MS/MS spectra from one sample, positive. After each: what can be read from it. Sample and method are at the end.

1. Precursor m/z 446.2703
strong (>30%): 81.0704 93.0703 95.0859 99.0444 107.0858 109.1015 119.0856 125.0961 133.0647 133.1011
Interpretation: Ranked ion formulas (unconfirmed): C29H36NO3+, score 0.26. Fragments with one fitting formula: 133.1011 C10H13+, 119.0856 C9H11+, 109.1015 C8H13+, 107.0858 C8H11+, 99.0444 C5H7O2+, 95.0859 C7H11+, 93.0703 C7H9+, 81.0704 C6H9+. It comes off at 286 s.

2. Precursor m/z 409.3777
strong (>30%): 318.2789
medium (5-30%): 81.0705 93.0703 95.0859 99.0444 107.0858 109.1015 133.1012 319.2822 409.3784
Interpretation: Ranked ion formulas (unconfirmed): C25H49N2O2+, score 0.16. Fragments with one fitting formula: 133.1012 C10H13+, 109.1015 C8H13+, 107.0858 C8H11+, 99.0444 C5H7O2+, 95.0859 C7H11+, 93.0703 C7H9+, 81.0705 C6H9+. It comes off at 272 s.

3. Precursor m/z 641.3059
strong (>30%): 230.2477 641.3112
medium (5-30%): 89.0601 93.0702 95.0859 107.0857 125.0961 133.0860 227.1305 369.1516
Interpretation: Fragments with one fitting formula: 133.0860 C6H13O3+, 107.0857 C8H11+, 95.0859 C7H11+, 93.0702 C7H9+, 89.0601 C4H9O2+. It comes off at 289 s.

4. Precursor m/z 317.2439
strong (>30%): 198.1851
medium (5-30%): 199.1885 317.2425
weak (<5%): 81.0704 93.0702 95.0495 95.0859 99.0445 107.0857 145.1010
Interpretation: Ranked ion formulas (unconfirmed): C16H33N2O4+, score 0.29. It comes off at 215 s.

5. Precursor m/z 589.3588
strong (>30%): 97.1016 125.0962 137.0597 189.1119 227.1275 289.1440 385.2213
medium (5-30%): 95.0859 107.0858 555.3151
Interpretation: Best ion formula, uncertain: C30H53O11+. It comes off at 297 s.
Fragment ions: m/z 555.3151 C29H47O10+ (loss of CH6O) | m/z 385.2213 C20H33O7+ | m/z 289.1440 C17H21O4+ | m/z 227.1275 C12H19O4+ | m/z 189.1119 C9H17O4+ | m/z 137.0597 C8H9O2+ | m/z 107.0858 C8H11+ | m/z 97.1016 C7H13+ | m/z 95.0859 C7H11+

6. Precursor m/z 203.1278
strong (>30%): 83.0861 97.1016 107.0858 109.0651 111.0807 125.0963 139.0754 145.1010 157.0879 203.1297
Interpretation: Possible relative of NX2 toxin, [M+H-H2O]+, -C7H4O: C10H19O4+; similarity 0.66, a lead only. Ranked ion formulas (unconfirmed): C10H19O4+, score 0.78. The first would be C10H18O4 as [M+H]+. Assuming C10H19O4+: fragment formulas: 139.0754 C8H11O2+, 111.0807 C7H11O+, 109.0651 C7H9O+, 107.0858 C8H11+, 97.1016 C7H13+, 83.0861 C6H11+. It comes off at 218 s.

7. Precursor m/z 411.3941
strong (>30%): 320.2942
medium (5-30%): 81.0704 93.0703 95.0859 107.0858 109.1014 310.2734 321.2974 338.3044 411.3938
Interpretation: Ranked ion formulas (unconfirmed): C25H51N2O2+, score 0.30. Fragments with one fitting formula: 109.1014 C8H13+, 107.0858 C8H11+, 95.0859 C7H11+, 93.0703 C7H9+, 81.0704 C6H9+. It comes off at 285 s.

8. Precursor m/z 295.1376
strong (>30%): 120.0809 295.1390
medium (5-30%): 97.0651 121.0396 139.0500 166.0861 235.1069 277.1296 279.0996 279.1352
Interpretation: Fragments with one fitting formula: 139.0500 C6H7N2O2+, 97.0651 C6H9O+. It comes off at 43 s.

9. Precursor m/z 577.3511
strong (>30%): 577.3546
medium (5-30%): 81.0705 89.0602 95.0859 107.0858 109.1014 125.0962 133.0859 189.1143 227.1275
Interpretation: Fragments with one fitting formula: 133.0859 C6H13O3+, 109.1014 C8H13+, 107.0858 C8H11+, 95.0859 C7H11+, 89.0602 C4H9O2+, 81.0705 C6H9+. It comes off at 295 s.

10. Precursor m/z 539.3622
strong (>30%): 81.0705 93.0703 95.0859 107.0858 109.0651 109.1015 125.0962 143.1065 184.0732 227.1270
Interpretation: Ranked ion formulas (unconfirmed): C28H51N4O4S+, score 0.35. Fragments with one fitting formula: 143.1065 C8H15O2+, 109.1015 C8H13+, 109.0651 C7H9O+, 107.0858 C8H11+, 95.0859 C7H11+, 93.0703 C7H9+, 81.0705 C6H9+. It comes off at 271 s.

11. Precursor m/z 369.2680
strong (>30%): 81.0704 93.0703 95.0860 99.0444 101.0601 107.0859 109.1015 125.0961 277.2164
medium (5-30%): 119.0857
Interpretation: Fragments with one fitting formula: 119.0857 C9H11+, 109.1015 C8H13+, 107.0859 C8H11+, 101.0601 C5H9O2+, 99.0444 C5H7O2+, 95.0860 C7H11+, 93.0703 C7H9+, 81.0704 C6H9+. It comes off at 218 s.

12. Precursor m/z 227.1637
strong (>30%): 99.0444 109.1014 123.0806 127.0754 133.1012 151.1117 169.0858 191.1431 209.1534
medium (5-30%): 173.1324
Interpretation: Likely formula C13H22O3 ([M+H]+, ion C13H23O3+). Estimated probability 0.87. It comes off at 134 s.
Fragment ions: m/z 209.1534 C13H21O2+ (loss of H2O) | m/z 191.1431 C13H19O+ (loss of 2 H2O) | m/z 173.1324 C13H17+ (loss of 3 H2O) | m/z 169.0858 C9H13O3+ (loss of C4H10) | m/z 151.1117 C10H15O+ (loss of C3H8O2) | m/z 133.1012 C10H13+ (loss of C3H10O3) | m/z 127.0754 C7H11O2+ | m/z 109.1014 C8H13+ | m/z 99.0444 C5H7O2+
Structure candidates for C13H22O3 [M+H]+, most likely first: 6,6-dimethyl-2,5,10-undecanetrione, CC(=O)CCCC(C)(C)C(=O)CCC(C)=O 0.19 | none of these 0.81

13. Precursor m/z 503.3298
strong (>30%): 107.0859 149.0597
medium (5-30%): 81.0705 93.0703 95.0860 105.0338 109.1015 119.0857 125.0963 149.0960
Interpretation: Ranked ion formulas (unconfirmed): C29H47N2O3S+, score 0.28. Fragments with one fitting formula: 149.0960 C10H13O+, 119.0857 C9H11+, 109.1015 C8H13+, 107.0859 C8H11+, 95.0860 C7H11+, 93.0703 C7H9+, 81.0705 C6H9+. It comes off at 307 s.

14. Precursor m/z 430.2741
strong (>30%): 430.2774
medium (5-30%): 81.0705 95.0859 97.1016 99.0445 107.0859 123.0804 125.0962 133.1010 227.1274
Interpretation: Ranked ion formulas (unconfirmed): C29H36NO2+, score 0.84. Assuming C29H36NO2+: peaks explained: 133.1010 C10H13+, 107.0859 C8H11+, 99.0445 C5H7O2+, 97.1016 C7H13+, 95.0859 C7H11+, 81.0705 C6H9+. It comes off at 222 s.

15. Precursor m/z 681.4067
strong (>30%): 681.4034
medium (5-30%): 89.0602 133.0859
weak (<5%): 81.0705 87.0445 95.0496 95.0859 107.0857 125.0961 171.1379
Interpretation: Fragments with one fitting formula: 171.1379 C10H19O2+, 133.0859 C6H13O3+, 107.0857 C8H11+, 95.0859 C7H11+, 95.0496 C6H7O+, 89.0602 C4H9O2+, 87.0445 C4H7O2+, 81.0705 C6H9+. It comes off at 265 s.

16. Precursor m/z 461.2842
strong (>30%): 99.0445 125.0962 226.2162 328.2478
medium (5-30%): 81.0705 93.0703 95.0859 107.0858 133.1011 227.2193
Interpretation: Ranked ion formulas (unconfirmed): C22H41N2O8+, score 0.10. Fragments with one fitting formula: 133.1011 C10H13+, 107.0858 C8H11+, 99.0445 C5H7O2+, 95.0859 C7H11+, 93.0703 C7H9+, 81.0705 C6H9+. It comes off at 255 s.

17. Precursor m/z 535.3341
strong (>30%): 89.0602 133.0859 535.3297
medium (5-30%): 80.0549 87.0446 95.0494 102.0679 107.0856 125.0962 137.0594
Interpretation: Fragments with one fitting formula: 133.0859 C6H13O3+, 107.0856 C8H11+, 95.0494 C6H7O+, 89.0602 C4H9O2+, 87.0446 C4H7O2+. It comes off at 232 s.

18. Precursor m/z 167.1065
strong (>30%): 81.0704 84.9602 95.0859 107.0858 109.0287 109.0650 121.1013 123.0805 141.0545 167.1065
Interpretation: Likely formula C10H14O2 ([M+H]+, ion C10H15O2+). Estimated probability 0.86. It comes off at 90 s.
Fragment ions: m/z 167.1065 precursor | m/z 121.1013 C9H13+ (loss of CH2O2) | m/z 109.0650 C7H9O+ (loss of C3H6O) | m/z 109.0287 C6H5O2+ (loss of C4H10) | m/z 107.0858 C8H11+ (loss of C2H4O2) | m/z 95.0859 C7H11+ (loss of C3H4O2) | m/z 81.0704 C6H9+ (loss of C4H6O2)

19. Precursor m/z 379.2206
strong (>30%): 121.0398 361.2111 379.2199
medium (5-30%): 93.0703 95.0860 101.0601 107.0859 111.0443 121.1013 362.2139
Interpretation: Ranked ion formulas (unconfirmed): C18H32N2NaO5+, score 0.15. Precursor loses H2O to 361.2111. Fragments with one fitting formula: 121.1013 C9H13+, 111.0443 C6H7O2+, 107.0859 C8H11+, 101.0601 C5H9O2+, 95.0860 C7H11+, 93.0703 C7H9+. It comes off at 234 s.

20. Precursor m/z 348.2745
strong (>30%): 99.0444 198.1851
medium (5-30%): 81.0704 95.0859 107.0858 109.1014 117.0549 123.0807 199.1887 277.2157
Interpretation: Best ion formula, uncertain: C18H38NO5+. Estimated probability 0.78. It comes off at 262 s.
Fragment ions: m/z 277.2157 C18H29O2+ (loss of H9NO3) | m/z 198.1851 C12H24NO+ | m/z 117.0549 C5H9O3+ | m/z 109.1014 C8H13+ | m/z 107.0858 C8H11+ | m/z 99.0444 C5H7O2+ | m/z 95.0859 C7H11+ | m/z 81.0704 C6H9+

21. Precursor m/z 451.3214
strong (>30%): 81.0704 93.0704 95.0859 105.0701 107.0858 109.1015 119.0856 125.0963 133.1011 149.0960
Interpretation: Ranked ion formulas (unconfirmed): C30H43O3+, score 0.67. Assuming C30H43O3+: assigned ions: 149.0960 C10H13O+, 133.1011 C10H13+, 119.0856 C9H11+, 109.1015 C8H13+, 107.0858 C8H11+, 105.0701 C8H9+, 95.0859 C7H11+, 93.0704 C7H9+, 81.0704 C6H9+. It comes off at 235 s.

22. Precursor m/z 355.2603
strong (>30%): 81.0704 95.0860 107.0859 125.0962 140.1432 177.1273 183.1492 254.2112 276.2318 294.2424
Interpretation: Ranked ion formulas (unconfirmed): C19H35N2O4+, score 0.13. Fragments with one fitting formula: 140.1432 C9H18N+, 107.0859 C8H11+, 95.0860 C7H11+, 81.0704 C6H9+. It comes off at 215 s.

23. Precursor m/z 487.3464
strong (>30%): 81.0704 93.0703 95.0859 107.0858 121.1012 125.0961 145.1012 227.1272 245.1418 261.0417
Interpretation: Fragments with one fitting formula: 145.1012 C11H13+, 121.1012 C9H13+, 107.0858 C8H11+, 95.0859 C7H11+, 93.0703 C7H9+, 81.0704 C6H9+. It comes off at 243 s.

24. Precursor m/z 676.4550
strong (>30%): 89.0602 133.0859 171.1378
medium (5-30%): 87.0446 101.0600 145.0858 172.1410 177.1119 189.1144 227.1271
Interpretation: Fragments with one fitting formula: 145.0858 C7H13O3+, 133.0859 C6H13O3+, 101.0600 C5H9O2+, 89.0602 C4H9O2+, 87.0446 C4H7O2+. It comes off at 263 s.

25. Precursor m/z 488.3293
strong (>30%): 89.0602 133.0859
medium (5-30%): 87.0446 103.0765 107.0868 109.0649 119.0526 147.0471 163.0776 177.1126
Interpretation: Fragments with one fitting formula: 133.0859 C6H13O3+, 109.0649 C7H9O+, 89.0602 C4H9O2+, 87.0446 C4H7O2+. It comes off at 185 s.

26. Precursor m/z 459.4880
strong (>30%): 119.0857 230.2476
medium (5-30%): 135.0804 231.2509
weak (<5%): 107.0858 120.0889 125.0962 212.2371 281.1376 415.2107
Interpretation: Best ion formula, uncertain: C28H63N2O2+. Estimated probability 0.68. It comes off at 292 s.
Fragment ions: m/z 230.2476 C14H32NO+

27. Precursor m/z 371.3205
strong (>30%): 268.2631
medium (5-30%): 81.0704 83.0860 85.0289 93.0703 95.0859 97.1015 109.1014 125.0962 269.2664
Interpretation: Fragments with one fitting formula: 109.1014 C8H13+, 97.1015 C7H13+, 95.0859 C7H11+, 93.0703 C7H9+, 85.0289 C4H5O2+, 83.0860 C6H11+, 81.0704 C6H9+. It comes off at 307 s.

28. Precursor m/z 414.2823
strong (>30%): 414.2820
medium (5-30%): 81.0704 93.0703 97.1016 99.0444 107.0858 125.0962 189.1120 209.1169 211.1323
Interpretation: Fragments with one fitting formula: 107.0858 C8H11+, 99.0444 C5H7O2+, 97.1016 C7H13+, 93.0703 C7H9+, 81.0704 C6H9+. It comes off at 261 s.

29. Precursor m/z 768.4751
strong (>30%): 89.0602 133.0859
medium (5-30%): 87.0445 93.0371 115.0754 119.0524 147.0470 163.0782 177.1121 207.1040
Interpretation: Fragments with one fitting formula: 133.0859 C6H13O3+, 115.0754 C6H11O2+, 89.0602 C4H9O2+, 87.0445 C4H7O2+. It comes off at 203 s.

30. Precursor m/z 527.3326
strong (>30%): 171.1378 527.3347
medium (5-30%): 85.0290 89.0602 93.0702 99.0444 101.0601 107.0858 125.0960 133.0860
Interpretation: Fragments with one fitting formula: 133.0860 C6H13O3+, 107.0858 C8H11+, 101.0601 C5H9O2+, 99.0444 C5H7O2+, 93.0702 C7H9+, 89.0602 C4H9O2+, 85.0290 C4H5O2+. It comes off at 262 s.

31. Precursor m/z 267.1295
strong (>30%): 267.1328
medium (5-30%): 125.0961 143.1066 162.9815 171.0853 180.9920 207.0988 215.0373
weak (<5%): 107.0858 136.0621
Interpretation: Fragments with one fitting formula: 143.1066 C8H15O2+. It comes off at 60 s.

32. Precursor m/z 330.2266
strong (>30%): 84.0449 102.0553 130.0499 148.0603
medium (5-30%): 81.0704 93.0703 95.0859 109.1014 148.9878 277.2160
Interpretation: [M+H]+ of C17H31NO5; probably glutamate dodecanoic acid, CCCCCCCCCCCC(=O)NC(CCC(=O)O)C(=O)O or a near isomer. Class: Carboxylic acids and derivatives. Estimated probability 0.75. It comes off at 294 s.
Fragment ions: m/z 148.0603 C5H10NO4+ | m/z 130.0499 C5H8NO3+ | m/z 109.1014 C8H13+ | m/z 102.0553 C4H8NO2+ | m/z 95.0859 C7H11+ | m/z 93.0703 C7H9+ | m/z 84.0449 C4H6NO+ | m/z 81.0704 C6H9+
Structure candidates for C17H31NO5 [M+H]+, most likely first: glutamate dodecanoic acid, CCCCCCCCCCCC(=O)NC(CCC(=O)O)C(=O)O 0.75 | none of these 0.25

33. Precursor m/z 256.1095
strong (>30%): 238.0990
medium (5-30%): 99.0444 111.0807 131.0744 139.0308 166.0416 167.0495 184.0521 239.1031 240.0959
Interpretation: Likely Radafaxine, CC1NC(C)(C)COC1(O)c1cccc(Cl)c1 (C13H18ClNO2, [M+H]+). Class: Organooxygen compounds. Estimated probability 0.78. It comes off at 143 s.
Fragment ions: m/z 238.0990 C13H17ClNO+ (loss of H2O) | m/z 184.0521 C9H11ClNO+ (loss of C4H8O) | m/z 166.0416 C9H9ClN+ (loss of C4H10O2) | m/z 139.0308 C8H8Cl+ | m/z 111.0807 C7H11O+ | m/z 99.0444 C5H7O2+
Structure candidates for C13H18ClNO2 [M+H]+, most likely first: Radafaxine, CC1NC(C)(C)COC1(O)c1cccc(Cl)c1 0.78 | hydroxybupropion, CC(NC(C)(C)CO)C(=O)c1cccc(Cl)c1 0.12 | none of these 0.10

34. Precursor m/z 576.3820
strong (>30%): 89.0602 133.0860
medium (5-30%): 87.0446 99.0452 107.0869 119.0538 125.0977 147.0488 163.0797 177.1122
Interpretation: Fragments with one fitting formula: 133.0860 C6H13O3+, 89.0602 C4H9O2+, 87.0446 C4H7O2+. It comes off at 193 s.

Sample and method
Source given for the study: environmental samples
Mass spectrometer: Q-Exactive
Preparation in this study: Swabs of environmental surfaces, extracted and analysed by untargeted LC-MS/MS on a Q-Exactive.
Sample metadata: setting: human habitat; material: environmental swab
Title: MS Human Habitat Group 2
